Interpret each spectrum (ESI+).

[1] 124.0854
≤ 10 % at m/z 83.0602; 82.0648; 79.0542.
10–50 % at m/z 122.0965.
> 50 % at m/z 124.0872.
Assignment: Ion C6H10N3+, likely [M+H]+ of C6H9N3; structure open. tR 1232 s.

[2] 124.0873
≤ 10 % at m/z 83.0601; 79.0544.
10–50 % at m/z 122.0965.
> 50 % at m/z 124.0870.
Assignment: Ion formula probably C6H10N3+. tR 1234 s.

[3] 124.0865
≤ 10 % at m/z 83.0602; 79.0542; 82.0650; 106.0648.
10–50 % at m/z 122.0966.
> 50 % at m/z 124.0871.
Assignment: Ion C6H10N3+, likely [M+H]+ of C6H9N3; structure open. tR 1237 s.

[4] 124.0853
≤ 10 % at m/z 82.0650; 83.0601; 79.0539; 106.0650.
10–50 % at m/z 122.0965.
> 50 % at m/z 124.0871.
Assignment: Ion C6H10N3+, likely [M+H]+ of C6H9N3; structure open. tR 1238 s.

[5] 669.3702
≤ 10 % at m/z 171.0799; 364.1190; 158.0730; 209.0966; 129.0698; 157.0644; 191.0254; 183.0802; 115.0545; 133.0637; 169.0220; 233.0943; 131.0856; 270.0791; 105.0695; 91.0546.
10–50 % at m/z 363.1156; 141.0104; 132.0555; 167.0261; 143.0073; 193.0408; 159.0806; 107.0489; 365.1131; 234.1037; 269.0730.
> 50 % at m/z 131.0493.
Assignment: Low-mass fragments fit 131.0856 C10H11+, 129.0698 C10H9+, 115.0545 C9H7+, 105.0695 C8H9+, 91.0546 C7H7+. tR 1290 s.

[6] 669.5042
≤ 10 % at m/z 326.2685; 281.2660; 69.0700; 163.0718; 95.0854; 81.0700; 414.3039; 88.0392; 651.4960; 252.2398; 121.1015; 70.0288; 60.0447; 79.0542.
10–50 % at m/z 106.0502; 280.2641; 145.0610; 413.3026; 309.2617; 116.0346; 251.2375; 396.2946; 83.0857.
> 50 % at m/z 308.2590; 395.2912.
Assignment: Low-mass fragments fit 116.0346 C4H6NO3+, 106.0502 C3H8NO3+, 95.0854 C7H11+, 88.0392 C3H6NO2+, 83.0857 C6H11+, 81.0700 C6H9+, 69.0700 C5H9+. tR 1328 s.

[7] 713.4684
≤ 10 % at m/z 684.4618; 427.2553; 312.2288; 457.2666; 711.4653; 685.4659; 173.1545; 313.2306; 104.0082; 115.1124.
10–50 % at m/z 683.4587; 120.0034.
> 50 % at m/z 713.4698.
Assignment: Precursor loses CH2O to 683.4587. Low-mass fragments fit 173.1545 C10H21O2+, 115.1124 C7H15O+. tR 1329 s.

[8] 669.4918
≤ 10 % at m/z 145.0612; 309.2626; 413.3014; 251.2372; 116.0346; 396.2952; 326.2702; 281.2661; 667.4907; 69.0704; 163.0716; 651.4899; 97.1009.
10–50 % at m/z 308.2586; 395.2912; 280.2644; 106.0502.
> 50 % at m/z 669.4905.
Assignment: Low-mass fragments fit 116.0346 C4H6NO3+, 106.0502 C3H8NO3+, 97.1009 C7H13+, 69.0704 C5H9+. tR 1330 s.

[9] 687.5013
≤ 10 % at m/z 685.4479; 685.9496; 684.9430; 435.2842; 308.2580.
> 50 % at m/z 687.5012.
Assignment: Reads as inorganic or metal-containing ion. Estimated probability 0.80. tR 1331 s.

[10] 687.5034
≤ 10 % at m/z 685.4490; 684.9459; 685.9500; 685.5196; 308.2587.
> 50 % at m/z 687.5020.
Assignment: Reads as inorganic or metal-containing ion. Estimated probability 0.80. tR 1335 s.

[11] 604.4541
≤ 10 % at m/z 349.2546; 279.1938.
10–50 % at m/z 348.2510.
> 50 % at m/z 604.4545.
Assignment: Ion C34H63NNaO6+, likely [M+Na]+ of C34H63NO6; structure open. Estimated probability 0.83. tR 1336 s.
Peak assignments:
  279.1938: C15H28NaO3+
  348.2510: C19H35NNaO3+
  604.4545: precursor

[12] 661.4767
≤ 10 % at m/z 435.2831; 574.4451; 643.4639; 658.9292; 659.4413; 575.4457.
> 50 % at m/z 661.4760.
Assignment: Ion C36H66N2NaO7+, likely [M+Na]+ of C36H66N2O7; structure open. Estimated probability 0.96. tR 1340 s.
Candidates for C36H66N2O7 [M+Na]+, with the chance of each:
  CCCCC=CCCCCCCCC(=O)OC(CCCCCCCC)CCCCCCCC(=O)NCC(=O)NC(CO)C(=O)O 0.17
  CC(C)CCCCCCCC=CCCC(=O)OC(CCCCCCCCCCC(C)C)CC(=O)NCC(=O)NC(CO)C(=O)O 0.09
  CC(C)CCCCCCC=CCCC(=O)OC(CCCCCCCCCCCC(C)C)CC(=O)NCC(=O)NC(CO)C(=O)O (in silico) 0.05
  other 0.69
Peak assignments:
  435.2831: C22H40N2NaO5+
  643.4639: C36H64N2NaO6+ loss of H2O
  661.4760: precursor

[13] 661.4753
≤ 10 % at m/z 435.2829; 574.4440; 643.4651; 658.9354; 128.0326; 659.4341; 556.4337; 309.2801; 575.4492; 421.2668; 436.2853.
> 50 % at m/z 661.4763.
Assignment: Ion C36H66N2NaO7+, likely [M+Na]+ of C36H66N2O7; structure open. Estimated probability 0.97. tR 1341 s.
Candidates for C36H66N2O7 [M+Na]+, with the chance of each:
  CCCCC=CCCCCCCCC(=O)OC(CCCCCCCC)CCCCCCCC(=O)NCC(=O)NC(CO)C(=O)O 0.17
  CC(C)CCCCCCCC=CCCC(=O)OC(CCCCCCCCCCC(C)C)CC(=O)NCC(=O)NC(CO)C(=O)O 0.09
  CC(C)CCCCCCC=CCCC(=O)OC(CCCCCCCCCCCC(C)C)CC(=O)NCC(=O)NC(CO)C(=O)O (in silico) 0.05
  other 0.69
Peak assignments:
  128.0326: C3H7NNaO3+
  309.2801: C20H37O2+
  421.2668: C21H38N2NaO5+
  435.2829: C22H40N2NaO5+
  643.4651: C36H64N2NaO6+ loss of H2O
  661.4763: precursor

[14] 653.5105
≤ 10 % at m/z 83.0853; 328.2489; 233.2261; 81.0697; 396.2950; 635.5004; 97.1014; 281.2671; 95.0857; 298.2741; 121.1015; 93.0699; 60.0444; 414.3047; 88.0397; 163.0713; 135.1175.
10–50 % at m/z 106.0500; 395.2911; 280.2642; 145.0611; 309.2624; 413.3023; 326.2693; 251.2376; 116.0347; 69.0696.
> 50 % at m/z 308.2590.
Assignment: Ion C37H69N2O7+, likely [M+H]+ of C37H68N2O7; structure open. Estimated probability 0.98. tR 1360 s.
Candidates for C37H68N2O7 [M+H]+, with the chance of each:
  CC(C)CCCCCCCC=CCCC(=O)OC(CCCCCCCCCCCC(C)C)CC(=O)NCC(=O)NC(CO)C(=O)O 0.19
  CCCCCC=CCCCCCCCC(=O)OC(CCCCCCCC)CCCCCCCC(=O)NCC(=O)NC(CO)C(=O)O 0.14
  CCC(C)CCCCCCCCCCC(CC(=O)NCC(=O)NC(CO)C(=O)O)OC(=O)CCC=CCCCCCCCC(C)C (in silico) 0.03
  other 0.64
Peak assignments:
  60.0444: C2H6NO+
  69.0696: C5H9+
  81.0697: C6H9+
  83.0853: C6H11+
  88.0397: C3H6NO2+
  93.0699: C7H9+
  95.0857: C7H11+
  97.1014: C7H13+
  106.0500: C3H8NO3+
  116.0347: C4H6NO3+
  121.1015: C9H13+
  135.1175: C10H15+
  145.0611: C5H9N2O3+
  163.0713: C5H11N2O4+
  233.2261: C17H29+
  251.2376: C17H31O+
  280.2642: C18H34NO+
  298.2741: C18H36NO2+
  308.2590: C19H34NO2+
  326.2693: C19H36NO3+
  328.2489: C18H34NO4+
  395.2911: C22H39N2O4+
  413.3023: C22H41N2O5+
  635.5004: C37H67N2O6+ loss of H2O

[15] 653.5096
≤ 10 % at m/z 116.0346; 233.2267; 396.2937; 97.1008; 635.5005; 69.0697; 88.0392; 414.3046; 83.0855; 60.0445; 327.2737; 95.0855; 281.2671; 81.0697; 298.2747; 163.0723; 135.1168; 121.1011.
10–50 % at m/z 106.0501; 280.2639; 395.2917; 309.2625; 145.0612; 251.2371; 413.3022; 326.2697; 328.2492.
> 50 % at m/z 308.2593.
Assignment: Ion C37H69N2O7+, likely [M+H]+ of C37H68N2O7; structure open. Estimated probability 0.98. tR 1363 s.
Candidates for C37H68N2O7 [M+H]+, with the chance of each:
  CC(C)CCCCCCCC=CCCC(=O)OC(CCCCCCCCCCCC(C)C)CC(=O)NCC(=O)NC(CO)C(=O)O 0.19
  CCCCCC=CCCCCCCCC(=O)OC(CCCCCCCC)CCCCCCCC(=O)NCC(=O)NC(CO)C(=O)O 0.14
  CCC(C)CCCCCCCCCCC(CC(=O)NCC(=O)NC(CO)C(=O)O)OC(=O)CCC=CCCCCCCCC(C)C (in silico) 0.03
  other 0.64
Peak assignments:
  60.0445: C2H6NO+
  69.0697: C5H9+
  81.0697: C6H9+
  83.0855: C6H11+
  88.0392: C3H6NO2+
  95.0855: C7H11+
  97.1008: C7H13+
  106.0501: C3H8NO3+
  116.0346: C4H6NO3+
  121.1011: C9H13+
  135.1168: C10H15+
  145.0612: C5H9N2O3+
  163.0723: C5H11N2O4+
  233.2267: C17H29+
  251.2371: C17H31O+
  280.2639: C18H34NO+
  298.2747: C18H36NO2+
  308.2593: C19H34NO2+
  326.2697: C19H36NO3+
  328.2492: C18H34NO4+
  395.2917: C22H39N2O4+
  413.3022: C22H41N2O5+
  635.5005: C37H67N2O6+ loss of H2O

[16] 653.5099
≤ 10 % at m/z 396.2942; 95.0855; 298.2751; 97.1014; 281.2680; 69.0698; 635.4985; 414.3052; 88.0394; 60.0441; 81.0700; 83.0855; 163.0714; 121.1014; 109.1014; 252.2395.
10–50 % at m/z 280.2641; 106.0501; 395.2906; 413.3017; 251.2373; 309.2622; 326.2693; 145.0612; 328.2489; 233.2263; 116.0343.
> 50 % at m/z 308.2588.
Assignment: Ion C37H69N2O7+, likely [M+H]+ of C37H68N2O7; structure open. Estimated probability 0.98. tR 1365 s.
Candidates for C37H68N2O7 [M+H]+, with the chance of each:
  CC(C)CCCCCCCC=CCCC(=O)OC(CCCCCCCCCCCC(C)C)CC(=O)NCC(=O)NC(CO)C(=O)O 0.19
  CCCCCC=CCCCCCCCC(=O)OC(CCCCCCCC)CCCCCCCC(=O)NCC(=O)NC(CO)C(=O)O 0.14
  CCC(C)CCCCCCCCCCC(CC(=O)NCC(=O)NC(CO)C(=O)O)OC(=O)CCC=CCCCCCCCC(C)C (in silico) 0.03
  other 0.64
Peak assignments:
  60.0441: C2H6NO+
  69.0698: C5H9+
  81.0700: C6H9+
  83.0855: C6H11+
  88.0394: C3H6NO2+
  95.0855: C7H11+
  97.1014: C7H13+
  106.0501: C3H8NO3+
  109.1014: C8H13+
  116.0343: C4H6NO3+
  121.1014: C9H13+
  145.0612: C5H9N2O3+
  163.0714: C5H11N2O4+
  233.2263: C17H29+
  251.2373: C17H31O+
  280.2641: C18H34NO+
  298.2751: C18H36NO2+
  308.2588: C19H34NO2+
  326.2693: C19H36NO3+
  328.2489: C18H34NO4+
  395.2906: C22H39N2O4+
  413.3017: C22H41N2O5+
  635.4985: C37H67N2O6+ loss of H2O

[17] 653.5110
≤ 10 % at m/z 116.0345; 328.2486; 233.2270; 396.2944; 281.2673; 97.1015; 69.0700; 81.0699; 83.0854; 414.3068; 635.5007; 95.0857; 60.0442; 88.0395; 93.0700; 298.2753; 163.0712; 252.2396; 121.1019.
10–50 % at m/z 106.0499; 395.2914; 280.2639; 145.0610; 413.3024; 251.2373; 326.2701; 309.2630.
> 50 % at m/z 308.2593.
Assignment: Ion C37H69N2O7+, likely [M+H]+ of C37H68N2O7; structure open. Estimated probability 0.98. tR 1366 s.
Candidates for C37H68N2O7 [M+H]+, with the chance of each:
  CC(C)CCCCCCCC=CCCC(=O)OC(CCCCCCCCCCCC(C)C)CC(=O)NCC(=O)NC(CO)C(=O)O 0.19
  CCCCCC=CCCCCCCCC(=O)OC(CCCCCCCC)CCCCCCCC(=O)NCC(=O)NC(CO)C(=O)O 0.14
  CCC(C)CCCCCCCCCCC(CC(=O)NCC(=O)NC(CO)C(=O)O)OC(=O)CCC=CCCCCCCCC(C)C (in silico) 0.03
  other 0.64
Peak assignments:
  60.0442: C2H6NO+
  69.0700: C5H9+
  81.0699: C6H9+
  83.0854: C6H11+
  88.0395: C3H6NO2+
  93.0700: C7H9+
  95.0857: C7H11+
  97.1015: C7H13+
  106.0499: C3H8NO3+
  116.0345: C4H6NO3+
  121.1019: C9H13+
  145.0610: C5H9N2O3+
  163.0712: C5H11N2O4+
  233.2270: C17H29+
  251.2373: C17H31O+
  280.2639: C18H34NO+
  298.2753: C18H36NO2+
  308.2593: C19H34NO2+
  326.2701: C19H36NO3+
  328.2486: C18H34NO4+
  395.2914: C22H39N2O4+
  413.3024: C22H41N2O5+
  635.5007: C37H67N2O6+ loss of H2O

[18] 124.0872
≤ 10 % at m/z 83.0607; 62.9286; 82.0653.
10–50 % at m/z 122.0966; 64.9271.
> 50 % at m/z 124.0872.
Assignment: Ion formula probably C6H10N3+. tR 1368 s.

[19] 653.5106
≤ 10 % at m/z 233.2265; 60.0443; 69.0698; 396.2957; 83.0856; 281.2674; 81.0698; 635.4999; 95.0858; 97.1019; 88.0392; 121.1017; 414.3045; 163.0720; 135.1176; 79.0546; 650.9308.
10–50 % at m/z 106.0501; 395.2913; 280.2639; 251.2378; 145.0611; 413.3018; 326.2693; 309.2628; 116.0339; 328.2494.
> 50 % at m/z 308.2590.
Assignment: Ion C37H69N2O7+, likely [M+H]+ of C37H68N2O7; structure open. Class: Carboxylic acids and derivatives. Estimated probability 0.98. tR 1368 s.
Candidates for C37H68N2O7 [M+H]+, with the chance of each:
  CC(C)CCCCCCCC=CCCC(=O)OC(CCCCCCCCCCCC(C)C)CC(=O)NCC(=O)NC(CO)C(=O)O 0.19
  CCCCCC=CCCCCCCCC(=O)OC(CCCCCCCC)CCCCCCCC(=O)NCC(=O)NC(CO)C(=O)O 0.14
  CCC(C)CCCCCCCCCCC(CC(=O)NCC(=O)NC(CO)C(=O)O)OC(=O)CCC=CCCCCCCCC(C)C (in silico) 0.03
  other 0.64
Peak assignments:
  60.0443: C2H6NO+
  69.0698: C5H9+
  79.0546: C6H7+
  81.0698: C6H9+
  83.0856: C6H11+
  88.0392: C3H6NO2+
  95.0858: C7H11+
  97.1019: C7H13+
  106.0501: C3H8NO3+
  116.0339: C4H6NO3+
  121.1017: C9H13+
  135.1176: C10H15+
  145.0611: C5H9N2O3+
  163.0720: C5H11N2O4+
  233.2265: C17H29+
  251.2378: C17H31O+
  280.2639: C18H34NO+
  308.2590: C19H34NO2+
  326.2693: C19H36NO3+
  328.2494: C18H34NO4+
  395.2913: C22H39N2O4+
  413.3018: C22H41N2O5+
  635.4999: C37H67N2O6+ loss of H2O

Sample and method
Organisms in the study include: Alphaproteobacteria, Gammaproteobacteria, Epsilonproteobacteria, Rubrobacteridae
Instrument: maXis
Method: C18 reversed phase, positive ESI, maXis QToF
Extract: acetone extract of biomass
Material: bacterial cells
Data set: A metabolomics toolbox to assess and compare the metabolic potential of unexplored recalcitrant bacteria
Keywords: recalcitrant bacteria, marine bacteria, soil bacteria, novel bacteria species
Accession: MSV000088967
